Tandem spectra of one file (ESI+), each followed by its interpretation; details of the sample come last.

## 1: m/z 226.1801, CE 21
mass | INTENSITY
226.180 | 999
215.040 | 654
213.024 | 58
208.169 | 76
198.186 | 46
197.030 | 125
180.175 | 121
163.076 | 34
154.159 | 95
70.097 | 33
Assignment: Ion formula probably C13H24NO2+. This spectrum alone may not be enough to confirm it. Eluted at 2.2 min.

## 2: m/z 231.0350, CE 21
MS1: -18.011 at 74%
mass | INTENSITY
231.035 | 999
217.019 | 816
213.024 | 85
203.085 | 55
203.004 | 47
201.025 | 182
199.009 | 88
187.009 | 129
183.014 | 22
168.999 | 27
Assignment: Reads as metal adduct ion. Eluted at 2.2 min.

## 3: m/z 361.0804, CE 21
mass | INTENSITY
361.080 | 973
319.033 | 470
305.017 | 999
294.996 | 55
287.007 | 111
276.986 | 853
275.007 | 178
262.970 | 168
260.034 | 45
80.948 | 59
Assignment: Reads as metal adduct ion. Eluted at 2.2 min.

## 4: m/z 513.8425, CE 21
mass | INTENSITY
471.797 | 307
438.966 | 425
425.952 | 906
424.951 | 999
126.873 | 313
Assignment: Reads as inorganic or metal-containing ion. Eluted at 2.2 min.

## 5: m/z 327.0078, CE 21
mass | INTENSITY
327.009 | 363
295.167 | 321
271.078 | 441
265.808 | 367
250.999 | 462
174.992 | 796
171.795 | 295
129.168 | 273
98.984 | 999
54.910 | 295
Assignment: [M+H]+ of C9H18Cl3O4P; best candidate, uncertain: Tris(1-chloro-2-propyl)phosphate, CC(CCl)OP(=O)(OC(C)CCl)OC(C)CCl. The spectrum may be mixed. Eluted at 2.2 min.

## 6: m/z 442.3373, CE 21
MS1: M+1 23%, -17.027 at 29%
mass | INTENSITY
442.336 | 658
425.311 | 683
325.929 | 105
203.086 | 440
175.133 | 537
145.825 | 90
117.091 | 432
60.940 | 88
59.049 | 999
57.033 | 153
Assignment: [M+NH4]+ of C21H44O8, probably PPG (7), CC(O)COC(C)COC(C)COC(C)COC(C)COC(C)COC(C)CO. Class: Organooxygen compounds. Eluted at 2.2 min.
Candidates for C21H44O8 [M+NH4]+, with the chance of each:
  PPG (7), CC(O)COC(C)COC(C)COC(C)COC(C)COC(C)COC(C)CO: 0.81
  CC(O)COCC(C)OCC(C)OCC(C)OCC(C)OCC(C)OCC(C)O: 0.03
  not listed: 0.16
Peak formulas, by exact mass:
  442.336 = C21H48NO8+ (precursor)
  425.311 = C21H45O8+ loss of NH3
  175.133 = C9H19O3+
  117.091 = C6H13O2+
  59.049 = C3H7O+
  57.033 = C3H5O+

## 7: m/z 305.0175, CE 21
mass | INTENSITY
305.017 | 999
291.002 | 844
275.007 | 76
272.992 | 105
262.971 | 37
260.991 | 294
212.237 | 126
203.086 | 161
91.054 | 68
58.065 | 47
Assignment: Reads as metal adduct ion. A better scan would help confirm this. The spectrum may be mixed. Eluted at 2.2 min.

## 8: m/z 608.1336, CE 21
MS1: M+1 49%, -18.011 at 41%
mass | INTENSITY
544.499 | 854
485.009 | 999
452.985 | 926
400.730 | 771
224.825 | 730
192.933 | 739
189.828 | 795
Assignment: Reads as inorganic or metal-containing ion. Eluted at 2.2 min.

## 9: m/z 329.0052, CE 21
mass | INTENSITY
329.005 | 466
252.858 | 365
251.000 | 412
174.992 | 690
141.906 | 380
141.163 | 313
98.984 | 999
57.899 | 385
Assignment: Ion formula probably C9H19Cl3O4P+. The selected precursor is its M+2 isotope peak. Eluted at 2.2 min.

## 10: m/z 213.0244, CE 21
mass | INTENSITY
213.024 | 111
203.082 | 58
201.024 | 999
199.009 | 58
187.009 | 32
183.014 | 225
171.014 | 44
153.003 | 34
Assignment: Ranked ion formulas (unconfirmed): C6H13O4S2+ (score 0.46, explains 78%); C9H10ClN2S+ (score 0.14, explains 42%). Neutral losses: CH2O to 183.014. Eluted at 2.2 min.

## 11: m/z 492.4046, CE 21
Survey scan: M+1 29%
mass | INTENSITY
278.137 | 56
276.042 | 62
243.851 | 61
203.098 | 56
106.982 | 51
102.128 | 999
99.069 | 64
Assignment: Ion formula probably C30H54NO4+. A better scan would help confirm this. Eluted at 2.2 min.

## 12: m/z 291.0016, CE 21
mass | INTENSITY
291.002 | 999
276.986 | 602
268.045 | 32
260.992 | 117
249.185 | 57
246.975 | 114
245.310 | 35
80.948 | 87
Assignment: Reads as inorganic or metal-containing ion. Eluted at 2.2 min.

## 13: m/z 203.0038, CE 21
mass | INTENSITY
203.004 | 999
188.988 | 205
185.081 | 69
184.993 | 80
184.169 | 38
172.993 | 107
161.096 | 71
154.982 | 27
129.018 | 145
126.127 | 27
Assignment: Neutral losses: H2O to 184.993, CH2O to 172.993. Eluted at 2.2 min.

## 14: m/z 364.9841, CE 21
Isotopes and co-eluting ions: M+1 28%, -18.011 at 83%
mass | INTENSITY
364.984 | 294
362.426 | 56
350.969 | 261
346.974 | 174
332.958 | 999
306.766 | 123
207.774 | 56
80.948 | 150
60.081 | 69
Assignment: Reads as inorganic or metal-containing ion. Eluted at 2.2 min.

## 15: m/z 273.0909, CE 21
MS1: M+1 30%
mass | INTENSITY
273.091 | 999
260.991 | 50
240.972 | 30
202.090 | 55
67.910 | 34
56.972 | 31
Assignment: Ion formula probably C19H13O2+. A better scan would help confirm this. Eluted at 2.2 min.

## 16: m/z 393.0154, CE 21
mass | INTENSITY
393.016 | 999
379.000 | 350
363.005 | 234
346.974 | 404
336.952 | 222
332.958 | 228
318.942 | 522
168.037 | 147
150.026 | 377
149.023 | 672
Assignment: Neutral losses: CH2O to 363.005, C2H6O to 346.974, C4H8 to 336.952. Eluted at 2.2 min.

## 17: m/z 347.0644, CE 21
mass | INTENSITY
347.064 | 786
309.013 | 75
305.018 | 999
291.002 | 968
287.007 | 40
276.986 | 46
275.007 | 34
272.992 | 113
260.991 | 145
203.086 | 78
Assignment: Ranked ion formulas (unconfirmed): C18H20BrO2+ (score 0.38, explains 70%). Neutral losses: C3H6 to 305.018, C4H8 to 291.002. Eluted at 2.2 min.

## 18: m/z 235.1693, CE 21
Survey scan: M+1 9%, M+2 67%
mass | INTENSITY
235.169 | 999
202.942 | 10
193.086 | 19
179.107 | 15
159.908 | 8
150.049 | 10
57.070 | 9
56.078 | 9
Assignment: Ion formula probably C15H23O2+. A better scan would help confirm this. Eluted at 2.2 min.

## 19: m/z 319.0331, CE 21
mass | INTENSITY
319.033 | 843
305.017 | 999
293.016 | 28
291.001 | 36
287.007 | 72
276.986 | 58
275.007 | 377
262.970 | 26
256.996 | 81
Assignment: Ranked ion formulas (unconfirmed): C8H15O11S+ (score 0.50, explains 82%); C11H12ClN2O7+ (score 0.09, explains 92%); C16H16BrO2+ (score 0.09, explains 87%). Under C8H15O11S+: fragments: 305.017 C7H13O11S+, 287.007 C7H11O10S+, 276.986 C5H9O11S+, 275.007 C6H11O10S+, 256.996 C6H9O9S+. Eluted at 2.2 min.

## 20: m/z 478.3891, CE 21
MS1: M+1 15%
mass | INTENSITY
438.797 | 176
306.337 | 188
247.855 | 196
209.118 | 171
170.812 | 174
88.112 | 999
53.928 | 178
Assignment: Ion formula probably C29H52NO4+. Eluted at 2.2 min.
Peak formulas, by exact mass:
  209.118 = C12H17O3+
  88.112 = C5H14N+

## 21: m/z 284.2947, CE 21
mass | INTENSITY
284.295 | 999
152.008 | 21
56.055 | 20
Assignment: Ion formula probably C18H38NO+. A better scan would help confirm this. Eluted at 2.2 min.

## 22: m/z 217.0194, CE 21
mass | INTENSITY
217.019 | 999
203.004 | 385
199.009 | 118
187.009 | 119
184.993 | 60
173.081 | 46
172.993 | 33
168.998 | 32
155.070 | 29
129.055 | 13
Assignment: Ranked ion formulas (unconfirmed): C8H10ClN2OS+ (score 0.54, explains 63%); C7H10N2O2PS+ (score 0.23, explains 78%). If right, neutral C8H9ClN2OS, [M+H]+. Under C8H10ClN2OS+: assigned ions: 203.004 C7H8ClN2OS+, 199.009 C8H8ClN2S+, 187.009 C7H8ClN2S+, 184.993 C7H6ClN2S+, 172.993 C6H6ClN2S+. Neutral losses: H2O to 199.009, CH2O to 187.009, CH4O to 184.993. Eluted at 2.2 min.

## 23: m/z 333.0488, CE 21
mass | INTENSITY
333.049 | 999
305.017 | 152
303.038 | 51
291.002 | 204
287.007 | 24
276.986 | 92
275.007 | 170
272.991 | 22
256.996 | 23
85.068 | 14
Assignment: Reads as metal adduct ion. Eluted at 2.2 min.

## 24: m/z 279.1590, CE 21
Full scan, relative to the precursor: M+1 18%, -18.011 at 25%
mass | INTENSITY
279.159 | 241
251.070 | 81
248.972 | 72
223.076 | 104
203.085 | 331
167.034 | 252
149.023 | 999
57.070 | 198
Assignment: [M+H]+ of C16H22O4; best candidate, uncertain: MEHP, CCCCC(CC)COC(=O)c1ccccc1C(=O)O. Class: Benzene and substituted derivatives. Eluted at 2.3 min.
Candidates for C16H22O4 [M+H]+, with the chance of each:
  MEHP, CCCCC(CC)COC(=O)c1ccccc1C(=O)O: 0.64
  Octyl hydrogen phthalate, CCCCCCCCOC(=O)c1ccccc1C(=O)O: 0.04
  not listed: 0.32
Peak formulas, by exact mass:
  279.159 = C16H23O4+ (precursor)
  167.034 = C8H7O4+ loss of C8H16
  149.023 = C8H5O3+ loss of C8H18O
  57.070 = C4H9+

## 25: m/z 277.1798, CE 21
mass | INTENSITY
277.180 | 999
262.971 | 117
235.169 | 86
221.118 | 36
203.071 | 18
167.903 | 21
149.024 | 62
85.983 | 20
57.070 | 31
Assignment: Ion formula probably C17H25O3+. A better scan would help confirm this. The spectrum may be mixed. Eluted at 2.3 min.
Candidates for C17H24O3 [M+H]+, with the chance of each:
  3,5-Di-tert-butyl-4-hydroxycinnamic acid, (E)-, CC(C)(C)c1cc(C=CC(=O)O)cc(C(C)(C)C)c1O: 0.08
  (3,6-ditert-butyl-2-formylphenyl) acetate, CC(=O)Oc1c(C(C)(C)C)ccc(C(C)(C)C)c1C=O: 0.03
  not listed: 0.89
Peak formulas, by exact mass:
  277.180 = C17H25O3+ (precursor)
  235.169 = C15H23O2+ loss of C2H2O
  221.118 = C13H17O3+ loss of C4H8
  149.024 = C8H5O3+ loss of C9H20
  57.070 = C4H9+

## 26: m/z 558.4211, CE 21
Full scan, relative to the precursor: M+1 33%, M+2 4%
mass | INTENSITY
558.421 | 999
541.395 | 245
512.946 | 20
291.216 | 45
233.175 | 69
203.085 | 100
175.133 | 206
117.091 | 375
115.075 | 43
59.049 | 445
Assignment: [M+NH4]+ of C27H56O10, probably PPG (9), CC(O)COC(C)COC(C)COC(C)COC(C)COC(C)COC(C)COC(C)COC(C)CO. Class: Organooxygen compounds. Eluted at 2.3 min.
Candidates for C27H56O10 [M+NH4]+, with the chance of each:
  PPG (9), CC(O)COC(C)COC(C)COC(C)COC(C)COC(C)COC(C)COC(C)COC(C)CO: 0.85
  not listed: 0.15
Peak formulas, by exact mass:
  558.421 = C27H60NO10+ (precursor)
  541.395 = C27H57O10+ loss of NH3
  291.216 = C15H31O5+
  233.175 = C12H25O4+
  175.133 = C9H19O3+
  117.091 = C6H13O2+
  115.075 = C6H11O2+
  59.049 = C3H7O+

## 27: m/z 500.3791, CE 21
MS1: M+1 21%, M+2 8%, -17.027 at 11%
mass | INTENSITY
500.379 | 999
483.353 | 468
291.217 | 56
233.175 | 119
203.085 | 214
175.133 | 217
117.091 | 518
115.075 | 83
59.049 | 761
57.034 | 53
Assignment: [M+NH4]+ of C24H50O9; best candidate, uncertain: PPG (8), CC(O)COC(C)COC(C)COC(C)COC(C)COC(C)COC(C)COC(C)CO. Class: Organooxygen compounds. Eluted at 2.3 min.
Candidates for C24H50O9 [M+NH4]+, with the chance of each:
  PPG (8), CC(O)COC(C)COC(C)COC(C)COC(C)COC(C)COC(C)COC(C)CO: 0.69
  CC(O)COC(C)COC(C)COC(C)COCC(C)OCC(C)OCC(C)OCC(C)O: 0.06
  not listed: 0.25
Peak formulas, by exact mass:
  500.379 = C24H54NO9+ (precursor)
  483.353 = C24H51O9+ loss of NH3
  233.175 = C12H25O4+
  175.133 = C9H19O3+
  117.091 = C6H13O2+
  115.075 = C6H11O2+
  59.049 = C3H7O+
  57.034 = C3H5O+

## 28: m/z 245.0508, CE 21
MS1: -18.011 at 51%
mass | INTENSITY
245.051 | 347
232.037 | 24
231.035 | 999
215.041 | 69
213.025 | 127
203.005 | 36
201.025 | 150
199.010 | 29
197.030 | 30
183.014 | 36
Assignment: Ranked ion formulas (unconfirmed): C10H14ClN2OS+ (score 0.71, explains 59%); C9H14N2O2PS+ (score 0.17, explains 64%). If right, neutral C10H13ClN2OS, [M+H]+. Under C10H14ClN2OS+: assigned ions: 231.035 C9H12ClN2OS+, 215.041 C9H12ClN2S+, 213.025 C9H10ClN2S+, 201.025 C8H10ClN2S+. Neutral losses: CH4O to 213.025. Eluted at 2.3 min.

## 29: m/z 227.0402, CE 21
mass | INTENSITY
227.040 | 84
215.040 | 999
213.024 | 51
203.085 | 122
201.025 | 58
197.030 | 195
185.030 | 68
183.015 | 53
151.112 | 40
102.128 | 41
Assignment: Ranked ion formulas (unconfirmed): C7H15O4S2+ (score 0.48, explains 66%); C10H12ClN2S+ (score 0.15, explains 38%). Neutral losses: CH2O to 197.030. Eluted at 2.3 min.

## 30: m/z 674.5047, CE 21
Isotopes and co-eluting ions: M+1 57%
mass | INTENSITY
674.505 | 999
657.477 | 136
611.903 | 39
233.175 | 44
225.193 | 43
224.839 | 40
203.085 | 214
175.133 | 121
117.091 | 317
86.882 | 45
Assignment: [M+NH4]+ of C33H68O12, probably PPG (11), CC(O)COC(C)COC(C)COC(C)COC(C)COC(C)COC(C)COC(C)COC(C)COC(C)COC(C)CO. Class: Organooxygen compounds. Eluted at 2.3 min.
Candidates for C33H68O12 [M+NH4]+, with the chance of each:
  PPG (11), CC(O)COC(C)COC(C)COC(C)COC(C)COC(C)COC(C)COC(C)COC(C)COC(C)COC(C)CO: 0.89
  not listed: 0.11
Peak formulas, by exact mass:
  674.505 = C33H72NO12+ (precursor)
  657.477 = C33H69O12+ loss of NH3
  233.175 = C12H25O4+
  203.085 = C16H11+
  175.133 = C9H19O3+
  117.091 = C6H13O2+

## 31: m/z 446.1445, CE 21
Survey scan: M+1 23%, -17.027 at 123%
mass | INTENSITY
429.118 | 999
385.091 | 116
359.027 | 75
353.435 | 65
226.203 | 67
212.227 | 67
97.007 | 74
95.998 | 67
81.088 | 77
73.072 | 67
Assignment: Ion formula probably C22H24NO9+. Eluted at 2.3 min.
Peak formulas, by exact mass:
  429.118 = C22H21O9+ loss of NH3
  385.091 = C20H17O8+ loss of C2H7NO

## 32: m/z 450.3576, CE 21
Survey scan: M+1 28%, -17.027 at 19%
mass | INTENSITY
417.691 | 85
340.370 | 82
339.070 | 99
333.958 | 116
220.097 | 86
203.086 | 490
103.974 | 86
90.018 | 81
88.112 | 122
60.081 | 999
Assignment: Ion formula probably C27H48NO4+. Eluted at 2.3 min.
Peak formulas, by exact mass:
  220.097 = C12H14NO3+
  90.018 = C2H4NO3+
  88.112 = C5H14N+
  60.081 = C3H10N+

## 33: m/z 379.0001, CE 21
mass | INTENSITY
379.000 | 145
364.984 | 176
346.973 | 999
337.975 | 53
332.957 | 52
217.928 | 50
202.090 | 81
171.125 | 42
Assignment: Reads as inorganic or metal-containing ion. Eluted at 2.3 min.

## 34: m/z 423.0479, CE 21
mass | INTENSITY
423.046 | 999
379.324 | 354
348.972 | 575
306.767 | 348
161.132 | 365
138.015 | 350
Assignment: Ion formula probably C20H16KO8+. This ion alone may not settle the call. Eluted at 2.3 min.

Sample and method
Organism: Homo sapiens; human cytomegalovirus
MS platform: Thermo Orbitrap Exploris 240
Strain: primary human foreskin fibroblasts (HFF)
Time: 72 hours post infection
Material: cultured primary fibroblast cells
Treatment: HCMV infection with vehicle (water)
Method: positive mode, reversed phase C18
This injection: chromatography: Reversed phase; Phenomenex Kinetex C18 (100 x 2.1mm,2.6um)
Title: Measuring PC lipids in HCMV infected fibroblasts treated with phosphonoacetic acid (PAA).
